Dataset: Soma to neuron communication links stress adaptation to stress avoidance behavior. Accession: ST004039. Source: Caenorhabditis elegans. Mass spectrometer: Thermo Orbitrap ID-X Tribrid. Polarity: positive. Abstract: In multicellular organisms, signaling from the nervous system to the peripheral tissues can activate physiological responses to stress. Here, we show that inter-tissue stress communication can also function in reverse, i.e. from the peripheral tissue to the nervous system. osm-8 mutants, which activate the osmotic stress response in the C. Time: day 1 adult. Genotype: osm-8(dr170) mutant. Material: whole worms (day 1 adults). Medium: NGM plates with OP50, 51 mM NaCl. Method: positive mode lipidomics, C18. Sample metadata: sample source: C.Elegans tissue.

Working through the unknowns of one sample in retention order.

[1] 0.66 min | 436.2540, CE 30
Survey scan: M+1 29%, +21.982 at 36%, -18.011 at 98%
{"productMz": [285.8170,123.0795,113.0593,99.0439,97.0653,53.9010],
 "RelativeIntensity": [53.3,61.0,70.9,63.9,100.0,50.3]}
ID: Ion C20H38NO9+, likely [M+NH4]+ of C20H34O9; structure open.
Peaks: 97.0653 = C6H9O+; 99.0439 = C5H7O2+; 113.0593 = C6H9O2+; 123.0795 = C8H11O+

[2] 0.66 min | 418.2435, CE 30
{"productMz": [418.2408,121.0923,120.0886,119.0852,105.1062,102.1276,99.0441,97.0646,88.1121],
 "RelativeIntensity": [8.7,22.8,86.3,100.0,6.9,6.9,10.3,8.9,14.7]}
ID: Tentative composition C20H36NO8+. A better scan would help confirm this. The spectrum may be mixed.
Peaks: 88.1121 = C5H14N+; 97.0646 = C6H9O+; 99.0441 = C5H7O2+; 102.1276 = C6H16N+; 119.0852 = C9H11+; 418.2408 = precursor

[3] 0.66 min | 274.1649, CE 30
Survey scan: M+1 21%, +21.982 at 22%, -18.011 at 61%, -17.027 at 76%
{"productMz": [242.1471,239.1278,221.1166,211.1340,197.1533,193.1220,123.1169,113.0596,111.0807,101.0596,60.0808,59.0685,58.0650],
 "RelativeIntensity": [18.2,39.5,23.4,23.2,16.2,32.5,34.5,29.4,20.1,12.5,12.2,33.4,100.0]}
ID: Composition C13H24NO5+; not identified further. A better scan would help confirm this.
Peaks: 101.0596 = C5H9O2+ (loss of C8H15NO3); 111.0807 = C7H11O+ (loss of C6H13NO4); 113.0596 = C6H9O2+ (loss of C7H15NO3); 123.1169 = C9H15+ (loss of C4H9NO5); 193.1220 = C12H17O2+ (loss of CH7NO3); 197.1533 = C12H21O2+ (loss of CH3NO3); 221.1166 = C13H17O3+ (loss of 2 H2O + NH3); 239.1278 = C13H19O4+ (loss of H2O + NH3)

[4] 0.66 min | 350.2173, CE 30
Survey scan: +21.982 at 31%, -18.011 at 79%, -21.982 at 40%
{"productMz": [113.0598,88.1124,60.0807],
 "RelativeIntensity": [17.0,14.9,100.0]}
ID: Tentative composition C16H32NO7+.
Peaks: 60.0807 = C3H10N+; 88.1124 = C5H14N+; 113.0598 = C6H9O2+

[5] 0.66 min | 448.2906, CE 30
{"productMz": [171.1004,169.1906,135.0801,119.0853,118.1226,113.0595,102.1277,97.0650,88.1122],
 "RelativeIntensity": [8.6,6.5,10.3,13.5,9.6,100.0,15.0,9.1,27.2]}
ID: Ranked ion formulas (unconfirmed): C22H42NO8+ 0.86. Under C22H42NO8+: assigned ions: 171.1004 C9H15O3+, 135.0801 C9H11O+, 119.0853 C9H11+, 113.0595 C6H9O2+, 97.0650 C6H9O+. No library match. The spectrum may be mixed.

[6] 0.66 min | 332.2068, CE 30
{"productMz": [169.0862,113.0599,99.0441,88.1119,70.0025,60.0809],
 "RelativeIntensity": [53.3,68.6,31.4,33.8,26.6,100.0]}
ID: Tentative composition C16H30NO6+. A better scan would help confirm this. The spectrum may be mixed.
Peaks: 60.0809 = C3H10N+; 88.1119 = C5H14N+; 99.0441 = C5H7O2+; 113.0599 = C6H9O2+; 169.0862 = C9H13O3+ (loss of C7H17NO3)

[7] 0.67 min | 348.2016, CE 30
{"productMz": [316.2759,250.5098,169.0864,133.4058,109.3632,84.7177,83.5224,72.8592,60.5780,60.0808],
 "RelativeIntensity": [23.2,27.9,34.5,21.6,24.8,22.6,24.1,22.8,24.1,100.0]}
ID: Tentative composition C16H30NO7+. Some main peaks are unassigned, so the spectrum may be mixed. The spectrum may be mixed.

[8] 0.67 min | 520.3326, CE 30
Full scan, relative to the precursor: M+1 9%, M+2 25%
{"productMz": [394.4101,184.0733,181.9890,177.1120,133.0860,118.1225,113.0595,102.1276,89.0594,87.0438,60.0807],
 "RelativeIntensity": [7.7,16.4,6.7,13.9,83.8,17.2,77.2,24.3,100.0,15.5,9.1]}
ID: Tentative composition C22H50NO12+. Class: Organooxygen compounds.
Peaks: 87.0438 = C4H7O2+; 89.0594 = C4H9O2+; 113.0595 = C6H9O2+; 133.0860 = C6H13O3+; 177.1120 = C8H17O4+; 184.0733 = C9H12O4+•

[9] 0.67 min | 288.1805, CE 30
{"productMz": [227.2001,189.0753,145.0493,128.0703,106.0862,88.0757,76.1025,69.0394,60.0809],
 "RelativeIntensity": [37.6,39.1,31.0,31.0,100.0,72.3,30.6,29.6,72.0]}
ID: Tentative composition C14H26NO5+. The spectrum may be mixed.
Peaks: 60.0809 = C3H10N+; 88.0757 = C4H10NO+; 106.0862 = C4H12NO2+ (loss of C10H14O3); 128.0703 = C6H10NO2+ (loss of C8H16O3); 145.0493 = C6H9O4+ (loss of C8H17NO); 189.0753 = C8H13O5+ (loss of C6H13N)

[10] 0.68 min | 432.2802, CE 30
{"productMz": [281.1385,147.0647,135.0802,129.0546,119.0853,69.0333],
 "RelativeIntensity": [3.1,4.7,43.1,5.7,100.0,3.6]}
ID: Likely Nonaethylene glycol, OCCOCCOCCOCCOCCOCCOCCOCCOCCO (C18H38O10, [M+NH4]+). Class: Organooxygen compounds. A better scan would help confirm this. The spectrum may be mixed.
Peaks: 119.0853 = C9H11+; 129.0546 = C6H9O3+; 135.0802 = C9H11O+; 147.0647 = C6H11O4+
Ranked candidates for C18H38O10 [M+NH4]+: Nonaethylene glycol, OCCOCCOCCOCCOCCOCCOCCOCCOCCO: 85%; none of these: 15%

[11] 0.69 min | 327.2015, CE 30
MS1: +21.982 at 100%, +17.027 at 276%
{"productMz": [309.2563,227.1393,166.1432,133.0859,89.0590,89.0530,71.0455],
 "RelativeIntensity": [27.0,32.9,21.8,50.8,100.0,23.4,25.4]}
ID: Tentatively heptaethylene glycol, OCCOCCOCCOCCOCCOCCOCCO (C14H30O8, [M+H]+).
Peaks: 89.0590 = C4H9O2+; 133.0859 = C6H13O3+ (loss of C8H18O5)
Ranked candidates for C14H30O8 [M+H]+: heptaethylene glycol, OCCOCCOCCOCCOCCOCCOCCO: 64%; none of these: 36%

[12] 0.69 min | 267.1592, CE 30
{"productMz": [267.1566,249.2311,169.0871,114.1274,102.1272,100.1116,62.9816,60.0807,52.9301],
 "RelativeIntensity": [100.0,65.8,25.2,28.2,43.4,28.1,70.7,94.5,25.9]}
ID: Composition C15H23O4+; not identified further. A better scan would help confirm this. The spectrum may be mixed.

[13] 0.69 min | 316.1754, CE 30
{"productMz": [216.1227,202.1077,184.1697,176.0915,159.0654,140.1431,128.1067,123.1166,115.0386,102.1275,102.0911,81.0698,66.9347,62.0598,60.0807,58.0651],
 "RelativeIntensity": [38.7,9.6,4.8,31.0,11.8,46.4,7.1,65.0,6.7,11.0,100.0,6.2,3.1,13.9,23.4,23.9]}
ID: Tentative composition C15H26NO6+. The spectrum may be mixed.
Peaks: 58.0651 = C3H8N+; 60.0807 = C3H10N+; 62.0598 = C2H8NO+; 81.0698 = C6H9+; 102.0911 = C5H12NO+; 102.1275 = C6H16N+; 115.0386 = C5H7O3+; 123.1166 = C9H15+ (loss of C6H11NO6); 128.1067 = C7H14NO+ (loss of C8H12O5); 140.1431 = C9H18N+ (loss of C6H8O6); 159.0654 = C7H11O4+ (loss of C8H15NO2); 176.0915 = C7H14NO4+ (loss of C8H12O2); 184.1697 = C11H22NO+ (loss of C4H4O5); 202.1077 = C9H16NO4+ (loss of C6H10O2); 216.1227 = C10H18NO4+ (loss of C5H8O2)

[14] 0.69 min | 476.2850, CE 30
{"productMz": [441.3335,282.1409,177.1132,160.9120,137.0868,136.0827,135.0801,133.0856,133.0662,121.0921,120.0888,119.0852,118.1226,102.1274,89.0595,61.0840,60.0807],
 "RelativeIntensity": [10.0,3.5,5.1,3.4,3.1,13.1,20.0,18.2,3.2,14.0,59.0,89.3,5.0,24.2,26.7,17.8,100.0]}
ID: Low-mass fragments fit 135.0801 C9H11O+, 133.0856 C6H13O3+, 119.0852 C9H11+, 102.1274 C6H16N+, 89.0595 C4H9O2+, 60.0807 C3H10N+. Commonly read as 133.0856 (polyethylene glycol unit), 89.0595 (polyethylene glycol unit), though other structures fit. Formula: undetermined. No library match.

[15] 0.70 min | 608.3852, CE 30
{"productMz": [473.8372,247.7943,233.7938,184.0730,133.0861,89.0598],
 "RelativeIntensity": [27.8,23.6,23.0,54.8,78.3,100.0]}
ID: Low-mass fragments fit 133.0861 C6H13O3+, 89.0598 C4H9O2+. Commonly read as 133.0861 (polyethylene glycol unit), 89.0598 (polyethylene glycol unit), though other structures fit. Formula: undetermined. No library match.

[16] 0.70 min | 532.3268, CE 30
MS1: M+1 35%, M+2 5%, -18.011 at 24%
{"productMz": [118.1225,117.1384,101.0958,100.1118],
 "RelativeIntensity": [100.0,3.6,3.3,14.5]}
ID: Tentative composition C30H46NO7+. This ion alone may not settle the call.
Peaks: 100.1118 = C6H14N+; 118.1225 = C6H16NO+

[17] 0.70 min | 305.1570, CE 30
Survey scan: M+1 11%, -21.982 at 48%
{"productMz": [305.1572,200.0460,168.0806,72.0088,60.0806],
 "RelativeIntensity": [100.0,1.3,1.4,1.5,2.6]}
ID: Composition C12H26NaO7+; not identified further. This ion alone may not settle the call.

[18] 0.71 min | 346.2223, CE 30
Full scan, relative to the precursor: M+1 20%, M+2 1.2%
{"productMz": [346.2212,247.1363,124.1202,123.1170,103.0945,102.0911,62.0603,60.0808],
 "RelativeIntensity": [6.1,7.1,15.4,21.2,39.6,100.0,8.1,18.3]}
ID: Tentative composition C17H32NO6+.
Peaks: 60.0808 = C3H10N+; 62.0603 = C2H8NO+; 102.0911 = C5H12NO+; 123.1170 = C9H15+; 346.2212 = precursor

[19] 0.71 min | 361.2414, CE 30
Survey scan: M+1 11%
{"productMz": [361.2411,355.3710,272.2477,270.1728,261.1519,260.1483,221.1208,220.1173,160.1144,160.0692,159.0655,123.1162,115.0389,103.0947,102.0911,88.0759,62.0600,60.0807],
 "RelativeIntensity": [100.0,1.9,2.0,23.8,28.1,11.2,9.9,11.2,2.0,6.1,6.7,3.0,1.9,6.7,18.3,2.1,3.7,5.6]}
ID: Composition C18H34NO6+; not identified further. The selected precursor is its M+1 isotope peak.

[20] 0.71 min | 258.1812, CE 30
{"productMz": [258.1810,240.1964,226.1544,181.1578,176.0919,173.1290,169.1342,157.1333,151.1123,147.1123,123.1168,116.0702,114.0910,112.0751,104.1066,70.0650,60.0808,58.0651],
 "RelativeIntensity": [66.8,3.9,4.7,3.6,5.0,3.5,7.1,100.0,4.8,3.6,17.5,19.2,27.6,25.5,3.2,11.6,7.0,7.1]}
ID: Tentative composition C12H24N3O3+. The spectrum may be mixed.
Peaks: 58.0651 = C3H8N+; 60.0808 = C3H10N+ (loss of C9H14N2O3); 70.0650 = C4H8N+ (loss of C8H16N2O3); 112.0751 = C6H10NO+ (loss of C6H14N2O2); 114.0910 = C6H12NO+ (loss of C6H12N2O2); 116.0702 = C5H10NO2+ (loss of C7H14N2O); 123.1168 = C9H15+ (loss of C3H9N3O3); 151.1123 = C10H15O+ (loss of C2H9N3O2); 157.1333 = C8H17N2O+ (loss of C4H7NO2); 169.1342 = C9H17N2O+ (loss of C3H7NO2); 226.1544 = C11H20N3O2+ (loss of CH4O); 258.1810 = precursor

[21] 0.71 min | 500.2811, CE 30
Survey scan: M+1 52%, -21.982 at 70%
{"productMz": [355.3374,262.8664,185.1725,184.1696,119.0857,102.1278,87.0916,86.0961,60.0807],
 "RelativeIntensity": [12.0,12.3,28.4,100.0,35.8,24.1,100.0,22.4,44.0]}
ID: Low-mass fragments fit 119.0857 C9H11+, 102.1278 C6H16N+, 87.0916 C4H11N2+, 86.0961 C5H12N+, 60.0807 C3H10N+. Commonly read as 86.0961 (leucine or isoleucine immonium), though other structures fit. Formula: undetermined. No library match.

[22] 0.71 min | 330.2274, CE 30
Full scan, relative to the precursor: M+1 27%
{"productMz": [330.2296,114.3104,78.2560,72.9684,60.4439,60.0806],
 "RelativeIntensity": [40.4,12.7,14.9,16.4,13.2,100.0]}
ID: Tentative composition C17H32NO5+. A better scan would help confirm this.
Peaks: 60.0806 = C3H10N+; 330.2296 = precursor
Ranked candidates: C[N+](C)(C)CC(O)(CC(=O)O)C(=O)CCCCCCCCC=O as [M]+: 7%; C[N+](C)(C)CC(O)(CC(=O)[O-])C(=O)CCCCCCCCC=O as [M+H]+: 3%; none of these: 90%

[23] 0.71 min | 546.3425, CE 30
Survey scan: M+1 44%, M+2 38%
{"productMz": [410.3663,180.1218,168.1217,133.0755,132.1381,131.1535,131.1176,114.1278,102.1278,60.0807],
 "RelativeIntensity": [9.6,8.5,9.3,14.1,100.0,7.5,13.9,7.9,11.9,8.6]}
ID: Low-mass fragments fit 133.0755 C8H9N2+, 132.1381 C7H18NO+, 131.1176 C6H15N2O+, 114.1278 C7H16N+, 102.1278 C6H16N+, 60.0807 C3H10N+. Formula: undetermined. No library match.

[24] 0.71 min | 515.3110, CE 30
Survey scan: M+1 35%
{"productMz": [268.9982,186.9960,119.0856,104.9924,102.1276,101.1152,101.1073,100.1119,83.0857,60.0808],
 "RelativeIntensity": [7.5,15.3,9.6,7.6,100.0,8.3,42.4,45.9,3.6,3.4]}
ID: Low-mass fragments fit 119.0856 C9H11+, 102.1276 C6H16N+, 101.1073 C5H13N2+, 100.1119 C6H14N+. Formula: undetermined. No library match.

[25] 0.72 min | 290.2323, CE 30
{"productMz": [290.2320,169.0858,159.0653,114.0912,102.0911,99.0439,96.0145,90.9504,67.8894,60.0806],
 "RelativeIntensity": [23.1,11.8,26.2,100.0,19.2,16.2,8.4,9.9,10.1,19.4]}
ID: Tentative composition C15H32NO4+. This ion alone may not settle the call. The spectrum may be mixed.
Peaks: 60.0806 = C3H10N+; 99.0439 = C5H7O2+ (loss of C10H25NO2); 102.0911 = C5H12NO+ (loss of C10H20O3); 114.0912 = C6H12NO+ (loss of C9H20O3); 159.0653 = C7H11O4+ (loss of C8H21N); 290.2320 = precursor
